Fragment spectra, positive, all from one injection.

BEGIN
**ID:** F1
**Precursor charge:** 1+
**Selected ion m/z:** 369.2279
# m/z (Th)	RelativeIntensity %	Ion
79.055	14	C6H7+
81.070	13	C6H9+
83.086	17	C6H11+
93.070	10	C7H9+
97.101	69	C7H13+
107.086	27	C8H11+
109.101	11	C8H13+
125.096	97
135.081	11	C9H11O+
143.107	10	C8H15O2+
153.091	40	C9H13O2+
171.102	16	C9H15O3+
189.112	75	C9H17O4+
227.128	8	C12H19O4+
229.075	9
277.181	11	C17H25O3+
351.185	8
369.229	100	C20H33O6+ (precursor)
END
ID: Tentative composition C20H33O6+. May be an in-source fragment. RT 251 s.

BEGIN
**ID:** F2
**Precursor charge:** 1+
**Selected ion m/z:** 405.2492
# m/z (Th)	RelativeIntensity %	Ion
79.055	20	C6H7+
81.070	17	C6H9+
83.086	26	C6H11+
93.070	14	C7H9+
97.101	79	C7H13+
107.086	34	C8H11+
125.096	100
135.081	13	C9H11O+
137.060	13	C8H9O2+
143.107	11	C8H15O2+
153.091	16	C9H13O2+
171.102	17	C9H15O3+
189.113	75	C9H17O4+
217.144	36	C11H21O4+
227.128	35	C12H19O4+
245.138	33	C12H21O5+
369.229	19	C20H33O6+
387.239	70	C20H35O7+
END
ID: Tentative composition C20H37O8+. RT 251 s.

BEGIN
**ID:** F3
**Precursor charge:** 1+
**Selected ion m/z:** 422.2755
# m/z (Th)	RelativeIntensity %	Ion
81.070	18	C6H9+
93.070	22	C7H9+
95.086	18	C7H11+
97.029	23	C5H5O2+
97.101	48	C7H13+
99.044	41	C5H7O2+
99.081	16	C6H11O+
107.086	29	C8H11+
113.060	16	C6H9O2+
114.067	34
125.096	100
135.081	23	C9H11O+
189.113	48	C9H17O4+
217.143	24	C11H21O4+
227.128	30	C12H19O4+
245.138	24	C12H21O5+
364.219	20
387.238	65	C20H35O7+
END
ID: Ion C20H40NO8+, likely [M+NH4]+ of C20H36O8; structure open. This scan alone may not settle the call. RT 251 s.

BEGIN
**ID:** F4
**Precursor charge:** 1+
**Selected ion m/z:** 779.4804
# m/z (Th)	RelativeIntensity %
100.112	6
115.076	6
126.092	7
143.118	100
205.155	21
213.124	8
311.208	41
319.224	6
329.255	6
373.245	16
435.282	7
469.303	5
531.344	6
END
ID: By mass alone: 143.118 C7H15N2O+, 126.092 C7H12NO+, 115.076 C6H11O2+, 100.112 C6H14N+. Formula: undetermined. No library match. RT 252 s.

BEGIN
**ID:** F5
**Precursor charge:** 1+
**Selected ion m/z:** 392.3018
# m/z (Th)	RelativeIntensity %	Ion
97.065	9	C6H9O+
109.101	4	C8H13+
115.076	100	C6H11O2+
199.133	6	C11H19O3+
239.165	11
END
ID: Tentative composition C20H42NO6+. This ion alone may not settle the call. RT 252 s.

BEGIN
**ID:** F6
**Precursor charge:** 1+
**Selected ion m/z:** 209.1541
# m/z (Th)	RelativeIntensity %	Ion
91.054	29	C7H7+
93.070	46	C7H9+
99.044	60	C5H7O2+
106.042	52	C7H6O+•
107.086	37	C8H11+
109.065	28	C7H9O+
121.065	66	C8H9O+
121.101	35
123.081	87	C8H11O+
125.060	45	C7H9O2+
133.101	56	C10H13+
149.060	100
149.096	33	C10H13O+
149.133	28	C11H17+
151.112	87	C10H15O+
177.055	43
191.143	31	C13H19O+
209.154	45	C13H21O2+ (precursor)
END
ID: Ion formula C13H21O2+; adduct and structure open. RT 253 s.

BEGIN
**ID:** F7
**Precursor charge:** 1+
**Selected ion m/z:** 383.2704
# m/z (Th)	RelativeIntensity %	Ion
81.070	20	C6H9+
93.070	27	C7H9+
95.085	26	C7H11+
99.044	22	C5H7O2+
107.085	20	C8H11+
109.102	17	C8H13+
119.086	23	C9H11+
125.096	19
145.101	20	C11H13+
165.091	18	C10H13O2+
192.139	100	C12H18NO+
235.078	19
277.086	78
278.091	23
293.079	20
305.082	87
323.093	27
337.110	17
END
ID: Tentative composition C24H35N2O2+. This scan alone may not settle the call. RT 255 s.

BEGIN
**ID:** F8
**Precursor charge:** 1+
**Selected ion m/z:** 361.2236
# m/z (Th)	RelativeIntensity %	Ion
81.070	6	C6H9+
93.070	6	C7H9+
95.086	8	C7H11+
97.065	13	C6H9O+
99.044	6	C5H7O2+
107.086	8	C8H11+
109.065	7	C7H9O+
109.101	7	C8H13+
115.076	100	C6H11O2+
119.086	6	C9H11+
121.101	8
125.096	6
133.101	7	C10H13+
135.117	5	C10H15+
145.102	6	C11H13+
147.117	6	C11H15+
167.071	8	C9H11O3+
209.117	7
END
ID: Tentative composition C18H33O7+. This ion alone may not settle the call. RT 255 s.

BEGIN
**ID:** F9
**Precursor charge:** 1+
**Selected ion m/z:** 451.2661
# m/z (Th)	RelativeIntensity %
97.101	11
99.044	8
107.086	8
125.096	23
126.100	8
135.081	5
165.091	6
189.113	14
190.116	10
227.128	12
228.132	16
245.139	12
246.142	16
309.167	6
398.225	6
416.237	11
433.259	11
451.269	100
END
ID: By mass alone: 135.081 C9H11O+, 107.086 C8H11+, 99.044 C5H7O2+, 97.101 C7H13+. Formula: undetermined. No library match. RT 256 s.

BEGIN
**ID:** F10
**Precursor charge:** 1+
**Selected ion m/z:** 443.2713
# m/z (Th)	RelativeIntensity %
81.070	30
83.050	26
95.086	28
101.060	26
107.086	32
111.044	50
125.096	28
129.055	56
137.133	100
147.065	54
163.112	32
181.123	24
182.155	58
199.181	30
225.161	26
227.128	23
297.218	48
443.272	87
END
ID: By mass alone: 163.112 C11H15O+, 137.133 C10H17+, 129.055 C6H9O3+, 111.044 C6H7O2+, 107.086 C8H11+, 101.060 C5H9O2+, 95.086 C7H11+, 83.050 C5H7O+, 81.070 C6H9+. Formula: undetermined. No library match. RT 256 s.

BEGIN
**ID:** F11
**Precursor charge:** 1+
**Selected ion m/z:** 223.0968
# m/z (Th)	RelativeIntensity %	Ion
81.070	34	C6H9+
93.070	36	C7H9+
95.049	39	C6H7O+
95.086	29	C7H11+
99.044	35	C5H7O2+
107.086	33	C8H11+
109.065	52	C7H9O+
121.101	27
123.080	26	C8H11O+
135.081	26	C9H11O+
145.102	25	C11H13+
149.024	39	C8H5O3+
163.112	33
165.128	24
167.071	40	C9H11O3+
167.086	100
195.117	82
205.123	49
END
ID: Ion C12H15O4+, likely [M+H]+ of C12H14O4; structure open. RT 258 s.

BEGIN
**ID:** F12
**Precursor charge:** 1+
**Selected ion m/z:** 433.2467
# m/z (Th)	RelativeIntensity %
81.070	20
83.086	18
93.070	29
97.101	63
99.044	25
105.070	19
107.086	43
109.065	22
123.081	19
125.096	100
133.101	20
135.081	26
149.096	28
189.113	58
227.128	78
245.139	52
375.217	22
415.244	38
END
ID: Likely magnesium adduct ion: MgC18H39N3O5S+. RT 259 s.

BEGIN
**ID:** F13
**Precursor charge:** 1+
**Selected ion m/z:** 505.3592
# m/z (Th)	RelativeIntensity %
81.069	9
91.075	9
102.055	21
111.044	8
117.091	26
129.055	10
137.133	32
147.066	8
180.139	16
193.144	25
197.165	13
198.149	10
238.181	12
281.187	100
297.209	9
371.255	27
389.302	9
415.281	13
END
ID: By mass alone: 137.133 C10H17+, 129.055 C6H9O3+, 117.091 C6H13O2+, 111.044 C6H7O2+, 102.055 C4H8NO2+, 81.069 C6H9+. Formula: undetermined. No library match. RT 259 s.

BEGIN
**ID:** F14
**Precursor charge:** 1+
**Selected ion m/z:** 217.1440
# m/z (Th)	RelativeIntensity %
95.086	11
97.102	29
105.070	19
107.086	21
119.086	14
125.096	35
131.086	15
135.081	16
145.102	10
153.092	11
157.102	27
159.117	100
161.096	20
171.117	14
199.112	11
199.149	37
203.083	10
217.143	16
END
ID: Ion C11H21O4+, likely [M+H]+ of C11H20O4; structure open. RT 260 s.

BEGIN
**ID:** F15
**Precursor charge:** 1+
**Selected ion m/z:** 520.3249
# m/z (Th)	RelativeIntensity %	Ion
81.070	18	C6H9+
83.049	21	C5H7O+
88.040	21	C3H6NO2+
99.044	18	C5H7O2+
101.060	26	C5H9O2+
107.086	18	C8H11+
111.044	42	C6H7O2+
125.096	18
129.055	74	C6H9O3+
137.133	36	C10H17+
147.065	51	C6H11O4+
173.082	16	C8H13O4+
180.138	26	C11H18NO+
201.112	17	C10H17O4+
227.128	14	C12H19O4+
285.181	29	C14H25N2O4+
295.202	100	C16H27N2O3+
485.287	21	C24H41N2O8+
END
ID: Tentative composition C24H46N3O9+. This ion alone may not settle the call. RT 260 s.

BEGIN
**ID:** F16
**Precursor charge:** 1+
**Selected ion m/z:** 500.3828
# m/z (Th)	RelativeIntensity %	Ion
99.044	5	C5H7O2+
99.081	6	C6H11O+
115.076	11	C6H11O2+
117.091	100	C6H13O2+
175.133	35	C9H19O3+
233.175	13	C12H25O4+
483.353	8	C24H51O9+
END
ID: [M+NH4]+ of C24H50O9, probably PPG (8), CC(O)COC(C)COC(C)COC(C)COC(C)COC(C)COC(C)COC(C)CO. Class: Organooxygen compounds. RT 260 s.
Candidates for C24H50O9 [M+NH4]+, with the chance of each: PPG (8), CC(O)COC(C)COC(C)COC(C)COC(C)COC(C)COC(C)COC(C)CO, p=0.75 | OCCCOCCCOCCCOCCCOCCCOCCCOCCCOCCCO, p=0.05 | CC(O)COC(C)COC(C)COC(C)COCC(C)OCC(C)OCC(C)OCC(C)O, p=0.04 | not listed, p=0.16

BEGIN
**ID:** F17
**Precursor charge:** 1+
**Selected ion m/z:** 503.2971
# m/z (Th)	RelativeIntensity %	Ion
81.070	9	C6H9+
88.040	17	C3H6NO2+
101.060	21	C5H9O2+
111.044	40	C6H7O2+
118.050	16	C4H8NO3+
129.055	62	C6H9O3+
137.133	38	C10H17+
147.066	57	C6H11O4+
173.081	19	C8H13O4+
180.139	30	C11H18NO+
198.149	7	C11H20NO2+
201.112	15	C10H17O4+
242.176	16	C13H24NO3+
267.171	14	C14H23N2O3+
285.182	15	C14H25N2O4+
295.202	100	C16H27N2O3+
485.286	14	C24H41N2O8+
503.299	18	C24H43N2O9+ (precursor)
END
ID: Ion C24H43N2O9+, likely [M+H]+ of C24H42N2O9; structure open. RT 261 s.

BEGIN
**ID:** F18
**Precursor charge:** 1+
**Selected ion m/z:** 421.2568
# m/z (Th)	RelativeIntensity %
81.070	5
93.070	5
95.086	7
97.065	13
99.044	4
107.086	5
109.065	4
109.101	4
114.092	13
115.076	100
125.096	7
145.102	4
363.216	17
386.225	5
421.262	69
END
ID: By mass alone: 115.076 C6H11O2+, 114.092 C6H12NO+, 107.086 C8H11+, 97.065 C6H9O+, 95.086 C7H11+, 93.070 C7H9+. Formula: undetermined. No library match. RT 262 s.

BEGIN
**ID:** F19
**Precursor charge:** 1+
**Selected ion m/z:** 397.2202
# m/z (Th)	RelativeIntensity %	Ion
79.055	15	C6H7+
81.070	14	C6H9+
83.086	20	C6H11+
93.070	10	C7H9+
97.101	75	C7H13+
107.086	30	C8H11+
109.101	11	C8H13+
111.081	6	C7H11O+
123.081	5	C8H11O+
125.096	100
135.081	12	C9H11O+
143.107	6	C8H15O2+
153.091	16	C9H13O2+
171.102	18	C9H15O3+
189.113	78	C9H17O4+
227.128	43	C12H19O4+
245.139	26	C12H21O5+
397.221	79	C19H34NaO7+ (precursor)
END
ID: Tentative composition C19H34NaO7+. This ion alone may not settle the call. RT 262 s.

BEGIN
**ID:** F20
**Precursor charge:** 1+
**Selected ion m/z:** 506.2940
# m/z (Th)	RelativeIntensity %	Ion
97.101	21	C7H13+
107.086	11	C8H11+
111.044	14	C6H7O2+
113.060	13	C6H9O2+
121.101	14
125.096	30
137.133	11	C10H17+
163.112	23	C11H15O+
181.123	27	C11H17O2+
189.112	29	C9H17O4+
191.107	23	C12H15O2+
227.128	100	C12H19O4+
245.139	49	C12H21O5+
283.155	25	C15H23O5+
301.165	16	C15H25O6+
372.258	13
453.249	24	C24H37O8+
471.260	37	C24H39O9+
END
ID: Ion C24H44NO10+, likely [M+NH4]+ of C24H40O10; structure open. RT 263 s.

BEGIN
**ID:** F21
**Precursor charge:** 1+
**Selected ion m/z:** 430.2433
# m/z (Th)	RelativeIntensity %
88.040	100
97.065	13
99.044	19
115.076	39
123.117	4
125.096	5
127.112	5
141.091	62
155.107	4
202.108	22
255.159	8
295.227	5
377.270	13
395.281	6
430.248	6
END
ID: By mass alone: 141.091 C8H13O2+, 127.112 C8H15O+, 115.076 C6H11O2+, 99.044 C5H7O2+, 97.065 C6H9O+, 88.040 C3H6NO2+. Ranked ion formulas (unconfirmed): C21H36NO8+ (score 0.31, explains 88%). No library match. RT 264 s.

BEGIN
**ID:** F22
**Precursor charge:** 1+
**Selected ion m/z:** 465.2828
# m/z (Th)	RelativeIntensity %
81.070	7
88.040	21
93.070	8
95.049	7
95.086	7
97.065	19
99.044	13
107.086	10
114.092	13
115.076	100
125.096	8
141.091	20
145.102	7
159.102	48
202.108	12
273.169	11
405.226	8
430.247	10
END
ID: Precursor loses H2O + NH3 to 430.247. By mass alone: 159.102 C8H15O3+, 145.102 C11H13+, 141.091 C8H13O2+, 115.076 C6H11O2+, 114.092 C6H12NO+, 107.086 C8H11+, 99.044 C5H7O2+, 97.065 C6H9O+, 95.086 C7H11+, 95.049 C6H7O+, 93.070 C7H9+, 88.040 C3H6NO2+, 81.070 C6H9+. Formula: undetermined. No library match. RT 265 s.

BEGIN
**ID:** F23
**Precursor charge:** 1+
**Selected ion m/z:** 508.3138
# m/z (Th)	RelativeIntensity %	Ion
83.050	6	C5H7O+
101.060	34	C5H9O2+
111.044	66	C6H7O2+
129.055	79	C6H9O3+
147.066	40	C6H11O4+
183.102	21	C10H15O3+
201.113	100	C10H17O4+
329.160	15
401.218	11
END
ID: [M+NH4]+ of C24H42O10, probably O=C(CCCCC(=O)OCCCCOC(=O)CCCCC(=O)OCCCCO)OCCCCO. Class: Carboxylic acids and derivatives. RT 265 s.
Candidates for C24H42O10 [M+NH4]+, with the chance of each: O=C(CCCCC(=O)OCCCCOC(=O)CCCCC(=O)OCCCCO)OCCCCO, p=0.78 | not listed, p=0.22

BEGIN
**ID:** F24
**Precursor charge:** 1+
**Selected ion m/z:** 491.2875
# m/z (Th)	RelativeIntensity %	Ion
81.070	8	C6H9+
83.049	15	C5H7O+
99.044	8	C5H7O2+
101.060	51	C5H9O2+
105.070	7	C8H9+
107.086	10	C8H11+
109.065	7	C7H9O+
111.044	87	C6H7O2+
115.075	7	C6H11O2+
125.096	7
129.055	93	C6H9O3+
147.065	55	C6H11O4+
183.102	27	C10H15O3+
201.112	100	C10H17O4+
251.126	17
335.184	85
349.200	7
377.194	15
END
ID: [M+H]+ of C24H42O10; best candidate, uncertain: O=C(CCCCC(=O)OCCCCOC(=O)CCCCC(=O)OCCCCO)OCCCCO. This scan alone may not settle the call. RT 266 s.
Candidates for C24H42O10 [M+H]+, with the chance of each: O=C(CCCCC(=O)OCCCCOC(=O)CCCCC(=O)OCCCCO)OCCCCO, p=0.58 | not listed, p=0.42

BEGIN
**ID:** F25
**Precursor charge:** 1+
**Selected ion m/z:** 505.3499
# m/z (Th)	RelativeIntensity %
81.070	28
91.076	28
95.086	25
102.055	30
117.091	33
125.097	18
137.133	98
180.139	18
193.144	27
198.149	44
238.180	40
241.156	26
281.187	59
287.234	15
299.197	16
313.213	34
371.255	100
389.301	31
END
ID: By mass alone: 137.133 C10H17+, 117.091 C6H13O2+, 102.055 C4H8NO2+, 95.086 C7H11+, 91.076 C4H11O2+, 81.070 C6H9+. Ranked ion formulas (unconfirmed): C25H49N2O8+ (score 0.33, explains 93%). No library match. RT 266 s.

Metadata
Source given for the study: Homo sapiens
MS platform: Q Exactive
Preparation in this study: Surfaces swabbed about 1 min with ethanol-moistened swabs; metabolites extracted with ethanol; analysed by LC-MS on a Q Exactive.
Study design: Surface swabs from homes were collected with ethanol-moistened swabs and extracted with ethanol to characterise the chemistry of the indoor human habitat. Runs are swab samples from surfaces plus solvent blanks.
Setting: house
Material: surface swab
Extract: ethanol
Project: Homechem LCMS data
